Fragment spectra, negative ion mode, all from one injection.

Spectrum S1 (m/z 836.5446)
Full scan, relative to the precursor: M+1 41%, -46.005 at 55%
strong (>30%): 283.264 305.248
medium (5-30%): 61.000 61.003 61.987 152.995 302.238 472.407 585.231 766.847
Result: Best ion formula, uncertain: C46H79NO10P-. RT = 664 s

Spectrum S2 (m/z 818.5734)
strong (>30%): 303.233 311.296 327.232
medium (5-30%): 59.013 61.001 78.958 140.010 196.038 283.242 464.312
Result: Ion C47H81NO8P-, likely [M-H]- of C47H82NO8P; structure open. Likely class: Glycerophospholipids. The spectrum may be mixed. RT = 665 s.
Peak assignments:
  196.038 = C9H8O5-•
  303.233 = C20H31O2-
  311.296 = C20H39O2-
  327.232 = C15H36O5P-

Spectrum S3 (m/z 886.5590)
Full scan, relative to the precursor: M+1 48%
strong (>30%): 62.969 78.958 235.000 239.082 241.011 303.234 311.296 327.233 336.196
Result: Likely the lipid PE 42:6 (C47H82NO8P, [M-H+HCOONa]-). Another ion of the same compound would help confirm this. RT = 668 s.
Peak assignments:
  235.000 = C5H9NaO7P-
  239.082 = C10H17NaO3P-
  241.011 = C4H11NaO8P-
  303.234 = C20H31O2-
  311.296 = C20H39O2-

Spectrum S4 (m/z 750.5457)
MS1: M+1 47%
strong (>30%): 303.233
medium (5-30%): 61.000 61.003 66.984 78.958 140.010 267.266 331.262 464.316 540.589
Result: Likely the lipid PE O-38:5 (C43H78NO7P, [M-H]-). A better scan would help confirm this. RT = 669 s.
Peak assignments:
  303.233 = C20H31O2-
  464.316 = C23H47NO6P-

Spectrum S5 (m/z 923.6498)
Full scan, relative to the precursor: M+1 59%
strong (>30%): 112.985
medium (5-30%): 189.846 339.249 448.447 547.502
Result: The ion is C49H93N2NaO10P-. Another ion of the same compound would help confirm this. RT = 675 s

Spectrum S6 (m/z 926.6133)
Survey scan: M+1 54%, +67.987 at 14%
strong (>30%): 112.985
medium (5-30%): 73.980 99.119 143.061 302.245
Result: The ion is C48H90NNaO12P-. Another ion of the same compound would help confirm this. RT = 676 s

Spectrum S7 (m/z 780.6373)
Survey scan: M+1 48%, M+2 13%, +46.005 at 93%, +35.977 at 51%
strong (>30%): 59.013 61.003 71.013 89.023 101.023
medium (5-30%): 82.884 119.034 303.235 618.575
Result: Best ion formula, uncertain: C46H86NO8-. Another ion of the same compound would help confirm this. RT = 682 s

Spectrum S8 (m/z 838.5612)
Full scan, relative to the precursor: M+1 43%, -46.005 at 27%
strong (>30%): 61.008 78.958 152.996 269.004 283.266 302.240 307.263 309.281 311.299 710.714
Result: Best ion formula, uncertain: C46H81NO10P-. RT = 682 s

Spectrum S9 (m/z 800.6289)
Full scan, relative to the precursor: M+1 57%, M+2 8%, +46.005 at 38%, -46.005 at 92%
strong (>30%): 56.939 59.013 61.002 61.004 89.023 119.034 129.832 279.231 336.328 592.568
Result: Best ion formula, uncertain: C45H86NO10-. Another ion of the same compound would help confirm this. RT = 685 s

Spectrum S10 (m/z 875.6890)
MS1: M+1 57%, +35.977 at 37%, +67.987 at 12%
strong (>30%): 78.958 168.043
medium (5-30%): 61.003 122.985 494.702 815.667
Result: Best ion formula, uncertain: C48H96N2O9P-. RT = 688 s

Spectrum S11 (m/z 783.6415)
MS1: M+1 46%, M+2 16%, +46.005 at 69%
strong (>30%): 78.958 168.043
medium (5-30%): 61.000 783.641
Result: Best ion formula, uncertain: C45H88N2O6P-. RT = 688 s

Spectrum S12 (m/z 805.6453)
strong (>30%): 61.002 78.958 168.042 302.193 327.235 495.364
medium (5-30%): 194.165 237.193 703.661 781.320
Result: Best ion formula, uncertain: C44H90N2O8P-. The spectrum may be mixed. RT = 693 s

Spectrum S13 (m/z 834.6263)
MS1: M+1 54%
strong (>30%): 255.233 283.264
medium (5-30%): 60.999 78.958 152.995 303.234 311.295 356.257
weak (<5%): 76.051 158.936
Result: Likely the lipid PC 36:0 (C44H88NO8P, [M+HCOO]-). RT = 704 s.
Peak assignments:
  255.233 = C16H31O2-
  283.264 = C18H35O2-
  303.234 = C20H31O2-
  311.295 = C20H39O2-
  356.257 = C16H39NO5P-

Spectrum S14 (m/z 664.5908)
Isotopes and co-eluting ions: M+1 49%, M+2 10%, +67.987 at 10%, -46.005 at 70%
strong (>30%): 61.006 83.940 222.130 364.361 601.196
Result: Best ion formula, uncertain: C41H78NO5-. Another ion of the same compound would help confirm this. Much of the strong signal is not assigned to this ion. RT = 719 s

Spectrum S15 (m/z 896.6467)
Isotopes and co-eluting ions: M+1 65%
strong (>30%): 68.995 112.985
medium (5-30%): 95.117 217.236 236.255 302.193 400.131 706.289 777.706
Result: Best ion formula, uncertain: C48H89F3NO10-. Another ion of the same compound would help confirm this. RT = 719 s

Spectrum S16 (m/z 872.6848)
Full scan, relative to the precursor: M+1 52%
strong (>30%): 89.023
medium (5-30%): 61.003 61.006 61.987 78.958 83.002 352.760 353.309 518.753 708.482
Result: Best ion formula, uncertain: C49H94NO11-. A better scan would help confirm this. RT = 720 s

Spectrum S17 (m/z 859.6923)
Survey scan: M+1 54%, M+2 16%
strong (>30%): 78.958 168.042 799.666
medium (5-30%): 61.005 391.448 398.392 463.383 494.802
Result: Best ion formula, uncertain: C48H96N2O8P-. Another ion of the same compound would help confirm this. RT = 744 s

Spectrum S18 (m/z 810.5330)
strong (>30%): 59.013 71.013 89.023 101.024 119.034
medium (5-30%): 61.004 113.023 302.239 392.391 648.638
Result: Best ion formula, uncertain: C44H77NO10P-. A better scan would help confirm this. The spectrum may be mixed. RT = 753 s

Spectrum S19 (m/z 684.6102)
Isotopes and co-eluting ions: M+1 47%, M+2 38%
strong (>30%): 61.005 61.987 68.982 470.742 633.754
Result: Likely inorganic or metal-containing ion. RT = 754 s

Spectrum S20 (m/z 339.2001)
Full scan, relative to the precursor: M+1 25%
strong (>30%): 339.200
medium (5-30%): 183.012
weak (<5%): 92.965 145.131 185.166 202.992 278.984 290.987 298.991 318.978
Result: Ion C19H31O3S-, likely [M-H]- of C19H32O3S; structure open. RT = 754 s

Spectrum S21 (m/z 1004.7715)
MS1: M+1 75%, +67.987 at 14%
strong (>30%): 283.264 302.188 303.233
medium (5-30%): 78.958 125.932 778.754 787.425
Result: Ion C59H107NO9P-, likely [M-H]- of C59H108NO9P; structure open. A better scan would help confirm this. RT = 766 s.
Possible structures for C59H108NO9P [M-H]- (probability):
  0.30 CCC=CCC=CCC=CCC=CCCCCCCC(=O)OC(COC(=O)CCCCCCCCCCCCCCCCC)COP(=O)(O)OCCNC(=O)CCCCCCCCCCCCCCC
  0.09 CCC=CCC=CCC=CCC=CCCCCCCC(=O)OCC(COP(=O)(O)OCCNC(=O)CCCCCCCCCCCCCCC)OC(=O)CCCCCCCCCCCCCCCCC
  0.61 not listed
Peak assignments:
  283.264 = C18H35O2-
  303.233 = C20H31O2-

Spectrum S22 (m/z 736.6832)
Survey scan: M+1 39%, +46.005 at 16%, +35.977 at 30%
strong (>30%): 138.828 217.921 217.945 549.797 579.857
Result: Best ion formula, uncertain: C46H90NO5-. Much of the strong signal is not assigned to this ion. RT = 772 s

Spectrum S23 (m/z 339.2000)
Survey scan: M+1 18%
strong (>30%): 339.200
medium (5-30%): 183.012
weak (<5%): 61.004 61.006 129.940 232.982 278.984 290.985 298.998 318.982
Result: Ion C19H31O3S-, likely [M-H]- of C19H32O3S; structure open. RT = 777 s

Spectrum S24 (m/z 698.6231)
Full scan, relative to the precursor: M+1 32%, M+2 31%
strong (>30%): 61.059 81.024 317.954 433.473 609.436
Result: Best ion formula, uncertain: C43H85ClNO3-. Another ion of the same compound would help confirm this. Much of the strong signal is not assigned to this ion. RT = 790 s

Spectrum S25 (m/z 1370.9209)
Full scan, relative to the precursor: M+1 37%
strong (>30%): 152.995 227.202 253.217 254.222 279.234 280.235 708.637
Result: Best ion formula, uncertain: C75H135O17P2-. The selected precursor is its M+1 isotope peak. RT = 791 s

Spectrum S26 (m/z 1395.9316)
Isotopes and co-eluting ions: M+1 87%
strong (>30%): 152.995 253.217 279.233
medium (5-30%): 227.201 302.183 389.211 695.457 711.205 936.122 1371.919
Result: Best ion formula, uncertain: C77H137O17P2-. RT = 800 s.
Peak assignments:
  152.995 = C3H6O5P-
  253.217 = C16H29O2-
  279.233 = C18H31O2-
  389.211 = C19H34O6P-

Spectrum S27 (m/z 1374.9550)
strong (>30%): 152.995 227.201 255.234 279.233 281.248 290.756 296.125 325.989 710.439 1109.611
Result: Best ion formula, uncertain: C75H139O17P2-. The selected precursor is its M+1 isotope peak. RT = 831 s

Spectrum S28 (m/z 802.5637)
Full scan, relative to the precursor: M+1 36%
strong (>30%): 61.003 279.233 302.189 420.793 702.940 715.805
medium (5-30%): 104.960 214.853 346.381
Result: Best ion formula, uncertain: C43H81NO10P-. A better scan would help confirm this. Much of the strong signal is not assigned to this ion. RT = 854 s

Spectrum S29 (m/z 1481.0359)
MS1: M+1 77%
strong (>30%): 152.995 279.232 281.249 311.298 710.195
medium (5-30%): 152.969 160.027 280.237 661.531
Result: Best ion formula, uncertain: C83H149O17P2-. The selected precursor is its M+1 isotope peak. RT = 856 s

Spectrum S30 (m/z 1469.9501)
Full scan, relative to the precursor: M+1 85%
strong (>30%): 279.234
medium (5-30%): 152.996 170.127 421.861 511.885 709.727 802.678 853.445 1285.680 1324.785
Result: Best ion formula, uncertain: C83H139O17P2-. RT = 859 s

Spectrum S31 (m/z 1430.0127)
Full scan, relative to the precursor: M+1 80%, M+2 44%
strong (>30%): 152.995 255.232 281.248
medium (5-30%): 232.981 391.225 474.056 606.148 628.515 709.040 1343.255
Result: Best ion formula, uncertain: C79H147O17P2-. A better scan would help confirm this. RT = 865 s

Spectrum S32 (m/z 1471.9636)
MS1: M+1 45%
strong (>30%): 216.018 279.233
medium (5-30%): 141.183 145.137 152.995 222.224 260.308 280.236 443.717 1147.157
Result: Best ion formula, uncertain: C83H141O17P2-. RT = 877 s

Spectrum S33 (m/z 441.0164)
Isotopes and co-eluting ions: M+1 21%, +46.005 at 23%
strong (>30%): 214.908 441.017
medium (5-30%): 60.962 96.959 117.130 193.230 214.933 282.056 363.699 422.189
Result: Likely inorganic or metal-containing ion. RT = 879 s

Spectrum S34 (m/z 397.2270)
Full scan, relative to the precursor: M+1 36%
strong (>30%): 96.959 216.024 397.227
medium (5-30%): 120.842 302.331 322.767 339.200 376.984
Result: Best ion formula, uncertain: C18H37O7S-. Another ion of the same compound would help confirm this. RT = 888 s

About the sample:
Organism or sample type: Mus musculus
MS platform: Thermo Q Exactive HF-X Orbitrap
Preparation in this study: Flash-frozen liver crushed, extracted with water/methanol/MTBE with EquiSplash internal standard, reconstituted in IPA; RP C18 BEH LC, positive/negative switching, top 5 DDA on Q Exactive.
Genotype: wild type
Extract: water/methanol/MTBE liquid-liquid partition
Material: liver
Method: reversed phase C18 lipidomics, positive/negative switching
Strain: C57BL/6J
Dataset: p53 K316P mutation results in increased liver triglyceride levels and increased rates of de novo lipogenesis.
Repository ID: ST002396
